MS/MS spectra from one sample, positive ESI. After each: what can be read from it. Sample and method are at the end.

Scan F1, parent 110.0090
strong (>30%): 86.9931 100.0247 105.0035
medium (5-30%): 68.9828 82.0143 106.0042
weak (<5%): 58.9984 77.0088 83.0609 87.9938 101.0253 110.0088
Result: Probably not a sample metabolite as such: magnesium adduct ion, MgC3H4NO2+. tR 0.2 min.

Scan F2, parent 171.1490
strong (>30%): 100.0761 [C5H10NO+ (loss of C4H9N)] 171.1490 [C9H19N2O+ (precursor)]
medium (5-30%): 56.9656 146.9964
weak (<5%): 58.0659 70.0657 72.0450 72.0814 84.0449 84.0813 84.9602 101.0794 110.0716 112.0759 112.1124 114.0915 124.0871 125.0711 128.9858 129.1025 143.9960 147.9914 162.0071 164.0227 165.0069
Result: C9H19N2O+; most likely C9H18N2O as [M+H]+. No structure assigned. tR 0.3 min.
Possible structures for C9H18N2O [M+H]+ (probability): N-(3-pyrrolidin-1-ylpropyl)acetamide, CC(=O)NCCCN1CCCC1 (in silico): 11% | something else: 89%

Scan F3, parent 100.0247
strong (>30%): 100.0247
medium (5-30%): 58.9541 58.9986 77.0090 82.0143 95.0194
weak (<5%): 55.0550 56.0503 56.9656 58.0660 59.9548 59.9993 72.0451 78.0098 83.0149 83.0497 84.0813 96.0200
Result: Probably not a sample metabolite as such: magnesium adduct ion, MgC2H6NO2+. tR 0.3 min.

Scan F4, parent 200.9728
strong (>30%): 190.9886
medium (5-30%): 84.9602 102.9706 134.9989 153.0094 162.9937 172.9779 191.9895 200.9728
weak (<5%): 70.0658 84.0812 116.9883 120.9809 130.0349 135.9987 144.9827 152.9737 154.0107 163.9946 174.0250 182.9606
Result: Probably not a sample metabolite as such: magnesium adduct ion, MgC8H3NO2S+. tR 0.2 min.

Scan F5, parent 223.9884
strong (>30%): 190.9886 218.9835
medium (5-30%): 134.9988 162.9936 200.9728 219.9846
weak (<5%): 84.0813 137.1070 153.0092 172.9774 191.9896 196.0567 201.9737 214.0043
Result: Reads as metal adduct ion. tR 0.2 min.

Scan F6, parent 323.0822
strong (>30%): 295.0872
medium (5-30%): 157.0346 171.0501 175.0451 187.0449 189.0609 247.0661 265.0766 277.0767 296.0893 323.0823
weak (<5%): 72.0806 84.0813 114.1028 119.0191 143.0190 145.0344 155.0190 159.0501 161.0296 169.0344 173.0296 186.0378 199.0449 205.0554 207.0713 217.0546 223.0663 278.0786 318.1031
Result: Precursor loses CO to 295.0872, CH2O2 to 277.0767. tR 0.3 min.

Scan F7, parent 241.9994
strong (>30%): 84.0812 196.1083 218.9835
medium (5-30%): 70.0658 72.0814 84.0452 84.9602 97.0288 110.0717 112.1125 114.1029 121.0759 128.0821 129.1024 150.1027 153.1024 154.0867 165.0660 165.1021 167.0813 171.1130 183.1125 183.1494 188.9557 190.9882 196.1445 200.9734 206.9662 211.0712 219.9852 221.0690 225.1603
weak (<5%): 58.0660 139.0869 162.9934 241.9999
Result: Reads as inorganic or metal-containing ion. This scan alone may not settle the call. tR 0.3 min.

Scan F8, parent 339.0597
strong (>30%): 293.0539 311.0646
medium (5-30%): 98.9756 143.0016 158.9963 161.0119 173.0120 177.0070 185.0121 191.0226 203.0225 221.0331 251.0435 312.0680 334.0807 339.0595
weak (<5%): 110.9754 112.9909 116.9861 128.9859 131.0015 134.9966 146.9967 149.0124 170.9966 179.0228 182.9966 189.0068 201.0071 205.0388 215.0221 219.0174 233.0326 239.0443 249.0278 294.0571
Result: Reads as metal adduct ion. tR 0.3 min.

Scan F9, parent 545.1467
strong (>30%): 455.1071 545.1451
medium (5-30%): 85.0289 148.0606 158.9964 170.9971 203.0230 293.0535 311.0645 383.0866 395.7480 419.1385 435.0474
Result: Fragments with one fitting formula: 148.0606 C5H10NO4+, 85.0289 C4H5O2+. tR 0.3 min.

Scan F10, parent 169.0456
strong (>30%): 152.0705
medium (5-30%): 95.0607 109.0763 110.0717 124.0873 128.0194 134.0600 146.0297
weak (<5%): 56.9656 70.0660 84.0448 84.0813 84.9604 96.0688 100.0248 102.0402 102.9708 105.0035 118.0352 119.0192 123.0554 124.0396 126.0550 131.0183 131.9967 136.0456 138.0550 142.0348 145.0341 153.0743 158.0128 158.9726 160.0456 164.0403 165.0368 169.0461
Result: Probably not a sample metabolite as such: magnesium adduct ion, MgC5H9N2O3+. This scan alone may not settle the call. tR 0.2 min.

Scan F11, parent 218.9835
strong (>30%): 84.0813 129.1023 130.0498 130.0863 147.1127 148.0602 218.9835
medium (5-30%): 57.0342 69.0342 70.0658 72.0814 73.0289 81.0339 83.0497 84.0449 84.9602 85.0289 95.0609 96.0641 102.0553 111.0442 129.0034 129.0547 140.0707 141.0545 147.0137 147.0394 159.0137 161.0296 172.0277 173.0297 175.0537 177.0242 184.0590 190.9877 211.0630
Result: Reads as inorganic or metal-containing ion. This scan alone may not settle the call. tR 0.3 min.

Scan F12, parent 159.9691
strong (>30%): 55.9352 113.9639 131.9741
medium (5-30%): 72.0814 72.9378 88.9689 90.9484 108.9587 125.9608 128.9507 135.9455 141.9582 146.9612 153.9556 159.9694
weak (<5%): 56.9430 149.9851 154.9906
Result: Reads as inorganic or metal-containing ion. tR 0.1 min.

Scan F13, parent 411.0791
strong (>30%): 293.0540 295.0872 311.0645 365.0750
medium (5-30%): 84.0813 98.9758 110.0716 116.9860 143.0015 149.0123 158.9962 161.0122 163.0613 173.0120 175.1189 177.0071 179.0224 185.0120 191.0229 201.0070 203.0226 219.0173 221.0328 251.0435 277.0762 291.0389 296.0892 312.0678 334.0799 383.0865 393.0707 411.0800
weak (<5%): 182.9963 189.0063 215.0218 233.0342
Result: Precursor loses CH2O2 to 365.0750. Fragments with one fitting formula: 110.0716 C5H8N3+, 84.0813 C5H10N+. tR 0.4 min.

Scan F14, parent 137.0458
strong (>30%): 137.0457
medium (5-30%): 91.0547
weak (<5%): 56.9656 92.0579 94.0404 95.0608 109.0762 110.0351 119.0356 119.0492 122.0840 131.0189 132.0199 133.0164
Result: The ion is C5H5N4O+. tR 0.3 min.

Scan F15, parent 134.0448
strong (>30%): 61.0114 74.0243 [C2H4NO2+ (loss of C2H4O2)] 87.0268 88.0398 [C3H6NO2+ (loss of CH2O2)]
medium (5-30%): 70.0658 85.0289 116.0344 [C4H6NO3+ (loss of H2O)] 123.0792
weak (<5%): 56.0503 57.0343 58.9958 62.0147 63.0071 74.0606 74.9905 75.0271 77.0061 81.0453 84.0814 85.0111 86.0968 87.1001 88.0761 89.0225 89.0429 91.0215 105.0006 105.0372 112.0219 113.0299 116.0708 134.0449 [C4H8NO4+ (precursor)]
Result: Likely Aspartic acid, NC(CC(=O)O)C(=O)O (C4H7NO4, [M+H]+). Likely class: Carboxylic acids and derivatives. tR 0.3 min.
Possible structures for C4H7NO4 [M+H]+ (probability): Aspartic acid, NC(CC(=O)O)C(=O)O: 84% | something else: 16%

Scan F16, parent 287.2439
strong (>30%): 100.0761 [C5H10NO+ (piece *CCCNC(C)=O)] 171.1491 [C9H19N2O+ (piece *CCCCNCCCNC(C)=O)]
medium (5-30%): 287.2437 [C14H31N4O2+ (precursor)]
weak (<5%): 70.0657 72.0450 72.0814 84.0811 86.0970 99.0920 101.0793 110.0714 112.1125 172.1528 175.1187 269.2333
Result: Likely N1,N12-Diacetylspermine, CC(=O)NCCCNCCCCNCCCNC(C)=O (C14H30N4O2, [M+H]+). tR 0.3 min.
Possible structures for C14H30N4O2 [M+H]+ (probability): N1,N12-Diacetylspermine, CC(=O)NCCCNCCCCNCCCNC(C)=O: 73% | something else: 27%

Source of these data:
Sample origin: Rattus norvegicus
Mass spectrometer: Q Exactive
Preparation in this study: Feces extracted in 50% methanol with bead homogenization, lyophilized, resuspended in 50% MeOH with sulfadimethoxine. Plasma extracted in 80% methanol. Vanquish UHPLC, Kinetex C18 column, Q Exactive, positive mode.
Material: feces
Latitude and longitude as deposited: 42.06 N, 87.67 W
Treatment: prebiotic diet (GOS and polydextrose)
Sleep: sleep deprivation
Time: time point 3
Strain: Sprague Dawley
Method: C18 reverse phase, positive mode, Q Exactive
Extract: methanol-water methanol-water (1:1)
Dataset: ONR Primary - Stool and Plasma
Tags: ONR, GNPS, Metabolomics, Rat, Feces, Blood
